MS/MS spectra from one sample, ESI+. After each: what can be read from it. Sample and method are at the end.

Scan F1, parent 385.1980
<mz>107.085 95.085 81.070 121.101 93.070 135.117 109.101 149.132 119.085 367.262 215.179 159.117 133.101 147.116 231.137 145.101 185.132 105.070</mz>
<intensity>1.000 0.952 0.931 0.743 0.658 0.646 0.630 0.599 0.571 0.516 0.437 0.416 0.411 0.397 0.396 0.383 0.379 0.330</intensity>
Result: Tentative composition C21H30NaO5+. Eluted at 334 s.
Annotated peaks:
  m/z 81.070 C6H9+
  m/z 93.070 C7H9+
  m/z 95.085 C7H11+
  m/z 105.070 C8H9+
  m/z 107.085 C8H11+
  m/z 109.101 C8H13+
  m/z 119.085 C9H11+
  m/z 133.101 C10H13+
  m/z 135.117 C10H15+
  m/z 145.101 C11H13+
  m/z 147.116 C11H15+
  m/z 149.132 C11H17+
  m/z 159.117 C12H15+
  m/z 185.132 C14H17+
  m/z 215.179 C16H23+
  m/z 231.137 C15H19O2+

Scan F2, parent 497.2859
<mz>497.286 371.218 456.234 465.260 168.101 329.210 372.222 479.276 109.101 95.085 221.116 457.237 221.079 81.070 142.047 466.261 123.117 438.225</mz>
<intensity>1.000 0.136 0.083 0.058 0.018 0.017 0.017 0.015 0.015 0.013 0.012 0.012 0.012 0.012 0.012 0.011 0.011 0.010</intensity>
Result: Tentative composition C28H42NaO6+. This scan alone may not settle the call. Eluted at 336 s.
Annotated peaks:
  m/z 81.070 C6H9+
  m/z 95.085 C7H11+
  m/z 109.101 C8H13+
  m/z 123.117 C9H15+
  m/z 221.079 C10H14NaO4+
  m/z 221.116 C13H17O3+
  m/z 329.210 C21H29O3+
  m/z 371.218 C21H32NaO4+
  m/z 465.260 C27H38NaO5+ (loss of CH4O)
  m/z 479.276 C28H40NaO5+ (loss of H2O)
  m/z 497.286 precursor

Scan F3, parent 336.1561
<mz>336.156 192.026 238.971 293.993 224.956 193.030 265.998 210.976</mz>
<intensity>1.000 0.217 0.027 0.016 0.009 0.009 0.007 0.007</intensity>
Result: Composition C19H23NNaO3+; not identified further. Another ion of the same compound would help confirm this. Eluted at 337 s.

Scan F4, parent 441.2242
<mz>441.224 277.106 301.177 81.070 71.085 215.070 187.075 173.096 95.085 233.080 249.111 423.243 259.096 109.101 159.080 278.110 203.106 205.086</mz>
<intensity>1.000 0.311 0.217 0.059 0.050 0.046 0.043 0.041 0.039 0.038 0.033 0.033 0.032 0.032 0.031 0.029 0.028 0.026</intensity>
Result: C24H34NaO6+; most likely C24H34O6 as [M+Na]+. No structure assigned. This scan alone may not settle the call. Eluted at 337 s.
Annotated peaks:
  m/z 71.085 C5H11+
  m/z 81.070 C6H9+
  m/z 95.085 C7H11+
  m/z 109.101 C8H13+
  m/z 159.080 C11H11O+
  m/z 173.096 C12H13O+
  m/z 187.075 C12H11O2+
  m/z 203.106 C13H15O2+
  m/z 205.086 C12H13O3+
  m/z 215.070 C13H11O3+
  m/z 233.080 C13H13O4+
  m/z 249.111 C14H17O4+
  m/z 259.096 C15H15O4+
  m/z 277.106 C15H17O5+
  m/z 301.177 C17H26NaO3+
  m/z 441.224 precursor

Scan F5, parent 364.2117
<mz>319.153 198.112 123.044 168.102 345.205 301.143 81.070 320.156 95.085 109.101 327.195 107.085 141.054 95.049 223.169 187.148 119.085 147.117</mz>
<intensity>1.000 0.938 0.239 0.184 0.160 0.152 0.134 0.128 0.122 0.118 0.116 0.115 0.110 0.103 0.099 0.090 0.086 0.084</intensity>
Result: Tentative composition C20H30NO5+. Eluted at 337 s.
Annotated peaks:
  m/z 81.070 C6H9+
  m/z 95.049 C6H7O+
  m/z 95.085 C7H11+
  m/z 107.085 C8H11+
  m/z 109.101 C8H13+
  m/z 119.085 C9H11+
  m/z 123.044 C7H7O2+
  m/z 141.054 C7H9O3+
  m/z 147.117 C11H15+
  m/z 168.102 C9H14NO2+
  m/z 187.148 C14H19+
  m/z 198.112 C10H16NO3+
  m/z 223.169 C14H23O2+
  m/z 301.143 C18H21O4+ (loss of C2H9NO)
  m/z 319.153 C18H23O5+ (loss of C2H7N)

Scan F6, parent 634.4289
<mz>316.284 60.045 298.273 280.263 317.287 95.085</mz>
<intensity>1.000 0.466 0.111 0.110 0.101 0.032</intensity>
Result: Fragments with one fitting formula: 60.045 C2H6NO+. Formula candidates: C36H60NO8+ 0.41. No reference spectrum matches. Eluted at 338 s.

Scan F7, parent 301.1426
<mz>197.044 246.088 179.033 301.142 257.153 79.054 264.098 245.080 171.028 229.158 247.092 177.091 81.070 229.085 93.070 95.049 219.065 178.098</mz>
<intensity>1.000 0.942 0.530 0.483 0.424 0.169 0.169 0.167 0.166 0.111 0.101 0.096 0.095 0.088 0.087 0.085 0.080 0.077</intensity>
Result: Tentative composition C18H21O4+. Eluted at 339 s.
Annotated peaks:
  m/z 79.054 C6H7+
  m/z 81.070 C6H9+
  m/z 93.070 C7H9+
  m/z 95.049 C6H7O+
  m/z 177.091 C11H13O2+
  m/z 179.033 C9H7O4+
  m/z 219.065 C12H11O4+ (loss of C6H10)
  m/z 229.085 C14H13O3+ (loss of C4H8O)
  m/z 229.158 C16H21O+ (loss of C2O3)
  m/z 245.080 C14H13O4+ (loss of C4H8)
  m/z 246.088 C14H14O4+•
  m/z 257.153 C17H21O2+ (loss of CO2)
  m/z 301.142 precursor

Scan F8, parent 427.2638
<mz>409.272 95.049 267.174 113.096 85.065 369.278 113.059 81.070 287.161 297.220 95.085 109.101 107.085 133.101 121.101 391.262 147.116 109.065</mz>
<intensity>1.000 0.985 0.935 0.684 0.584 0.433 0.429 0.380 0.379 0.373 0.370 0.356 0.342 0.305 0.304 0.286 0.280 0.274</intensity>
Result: Fragments with one fitting formula: 147.116 C11H15+, 133.101 C10H13+, 113.096 C7H13O+, 113.059 C6H9O2+, 109.101 C8H13+, 109.065 C7H9O+, 107.085 C8H11+, 95.085 C7H11+, 95.049 C6H7O+, 85.065 C5H9O+, 81.070 C6H9+. No formula scored well. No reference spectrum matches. Eluted at 339 s.

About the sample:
Organism: Alternaria
Mass spectrometer: Q Exactive
Preparation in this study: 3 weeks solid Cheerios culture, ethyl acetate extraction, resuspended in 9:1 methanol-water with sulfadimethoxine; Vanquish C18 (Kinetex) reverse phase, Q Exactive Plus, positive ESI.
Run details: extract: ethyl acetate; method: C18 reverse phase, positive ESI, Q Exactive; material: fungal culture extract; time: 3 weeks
Title: Chemical and Genetic Fungal Diversity
MassIVE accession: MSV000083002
